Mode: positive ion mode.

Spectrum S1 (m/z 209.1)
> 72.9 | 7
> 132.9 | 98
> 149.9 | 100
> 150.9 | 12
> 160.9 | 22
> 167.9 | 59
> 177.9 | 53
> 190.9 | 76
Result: Likely inorganic or metal-containing ion. This scan alone may not settle the call. (p = 0.78). Eluted at 52 s.

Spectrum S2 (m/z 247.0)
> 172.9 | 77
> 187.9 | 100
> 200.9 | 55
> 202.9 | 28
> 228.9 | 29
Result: Likely inorganic or metal-containing ion. This scan alone may not settle the call. (p = 0.77). Eluted at 52 s.

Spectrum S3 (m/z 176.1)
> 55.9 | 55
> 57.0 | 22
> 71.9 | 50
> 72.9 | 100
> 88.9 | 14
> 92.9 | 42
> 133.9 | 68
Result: Likely inorganic or metal-containing ion. This scan alone may not settle the call. (p = 0.77). Eluted at 53 s.

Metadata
Instrument: ABI Sciex 5600 TripleTOF
Study design: Mouse serum tryptophan metabolites were measured to test whether their levels depend on AHR and CYP1A1 expression. Serum from wild type, Ahr heterozygous and Ahr knockout mice on chow was compared, and wild type mice with or without PCB126 exposure were also compared.
Run type: standard
Sample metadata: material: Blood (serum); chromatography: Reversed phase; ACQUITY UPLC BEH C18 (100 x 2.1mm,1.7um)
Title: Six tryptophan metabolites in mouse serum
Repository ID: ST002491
